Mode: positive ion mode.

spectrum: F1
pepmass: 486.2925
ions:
  101.069: 10
  157.098: 18
  157.132: 26
  185.090: 18  # C6H11N5O2+•
  185.132: 17  # C14H17+
  199.182: 10
  213.122: 9  # C10H17N2O3+
  215.139: 100  # C10H19N2O3+
  216.142: 10
  229.152: 14
  272.161: 10
  284.153: 10
  302.179: 10
  361.194: 9
Annotation: Likely formula C22H39N5O7 ([M+H]+, ion C22H40N5O7+). This scan alone may not settle the call. It comes off at 2.7 min.
Possible structures for C22H39N5O7 [M+H]+ (probability): CC(C)CC(N)C(=O)NC(C)C(=O)NC(CO)C(=O)N1CCCC1C(=O)NC(C(=O)O)C(C)C (in silico) 7%; CC(C)CC(NC(=O)C(C)N)C(=O)NC(CO)C(=O)N1CCCC1C(=O)NC(C(=O)O)C(C)C (in silico) 3%; something else 90%

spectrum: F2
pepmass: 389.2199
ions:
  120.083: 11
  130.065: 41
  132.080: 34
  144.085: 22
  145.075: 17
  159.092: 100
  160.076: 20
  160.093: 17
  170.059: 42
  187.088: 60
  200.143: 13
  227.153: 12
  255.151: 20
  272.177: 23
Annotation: Fragments with one fitting formula: 145.075 C9H9N2+, 132.080 C9H10N+, 130.065 C9H8N+. No formula scored well. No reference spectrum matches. It comes off at 3.1 min.

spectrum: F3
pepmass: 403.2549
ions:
  86.096: 36  # C5H12N+
  116.072: 19
  132.100: 34
  143.118: 100  # C7H15N2O+
  144.119: 14
  169.132: 24  # C9H17N2O+
  171.112: 34  # C8H15N2O2+
  173.128: 36  # C8H17N2O2+
  187.143: 44  # C9H19N2O2+
  197.128: 14  # C10H17N2O2+
  215.137: 30
  233.148: 64  # C10H21N2O4+ loss of C8H14N2O2
  241.193: 12
  328.222: 16  # C16H30N3O4+ loss of C2H5NO2
Annotation: Ion formula probably C18H35N4O6+. It comes off at 3.1 min.

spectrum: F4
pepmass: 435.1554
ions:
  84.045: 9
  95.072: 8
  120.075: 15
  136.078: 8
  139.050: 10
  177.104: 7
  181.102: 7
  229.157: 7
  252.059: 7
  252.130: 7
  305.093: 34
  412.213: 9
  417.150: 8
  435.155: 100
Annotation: Fragments with one fitting formula: 139.050 C6H7N2O2+. No formula scored well. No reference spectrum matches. It comes off at 3.5 min.

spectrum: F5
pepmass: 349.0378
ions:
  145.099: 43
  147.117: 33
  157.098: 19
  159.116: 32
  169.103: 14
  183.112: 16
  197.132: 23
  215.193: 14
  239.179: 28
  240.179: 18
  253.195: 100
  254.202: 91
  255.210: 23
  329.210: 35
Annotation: No formula scored well. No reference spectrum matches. It comes off at 3.8 min.

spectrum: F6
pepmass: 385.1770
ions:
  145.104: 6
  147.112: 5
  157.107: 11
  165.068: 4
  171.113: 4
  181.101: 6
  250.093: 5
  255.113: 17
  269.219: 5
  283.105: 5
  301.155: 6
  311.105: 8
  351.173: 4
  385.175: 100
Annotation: Fragments with one fitting formula: 147.112 C6H15N2O2+. No formula scored well. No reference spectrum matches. It comes off at 4.0 min.

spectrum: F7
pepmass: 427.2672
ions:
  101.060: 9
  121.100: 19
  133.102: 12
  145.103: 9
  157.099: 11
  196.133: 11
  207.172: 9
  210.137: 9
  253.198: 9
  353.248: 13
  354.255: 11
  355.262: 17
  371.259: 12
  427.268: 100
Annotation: No formula scored well. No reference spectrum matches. It comes off at 4.6 min.

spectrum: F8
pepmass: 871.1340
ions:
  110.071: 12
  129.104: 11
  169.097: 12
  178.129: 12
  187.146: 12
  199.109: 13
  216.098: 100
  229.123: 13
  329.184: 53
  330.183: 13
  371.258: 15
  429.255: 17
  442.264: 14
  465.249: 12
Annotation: Fragments with one fitting formula: 169.097 C8H13N2O2+, 110.071 C5H8N3+. No formula scored well. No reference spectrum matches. It comes off at 5.1 min.

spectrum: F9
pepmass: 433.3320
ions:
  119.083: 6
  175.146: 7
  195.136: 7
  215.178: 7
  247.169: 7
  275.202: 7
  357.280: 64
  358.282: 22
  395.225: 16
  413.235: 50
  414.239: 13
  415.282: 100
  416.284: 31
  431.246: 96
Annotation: Ion formula probably C27H45O4+. This scan alone may not settle the call. Much of the strong signal is not assigned to this ion. It comes off at 5.9 min.

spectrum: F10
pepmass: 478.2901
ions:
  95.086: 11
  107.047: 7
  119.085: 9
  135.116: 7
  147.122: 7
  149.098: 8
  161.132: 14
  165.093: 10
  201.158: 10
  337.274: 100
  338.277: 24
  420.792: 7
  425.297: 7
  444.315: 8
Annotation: Fragments with one fitting formula: 161.132 C12H17+, 135.116 C10H15+, 119.085 C9H11+, 95.086 C7H11+. No formula scored well. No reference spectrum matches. It comes off at 6.2 min.

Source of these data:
Source: Mus musculus
Acquired on: impact
This injection: health: healthy; material: caecum tissue; extract: methanol-water (1:1); method: C18 RP-UHPLC, Bruker Maxis Impact, positive ESI
Data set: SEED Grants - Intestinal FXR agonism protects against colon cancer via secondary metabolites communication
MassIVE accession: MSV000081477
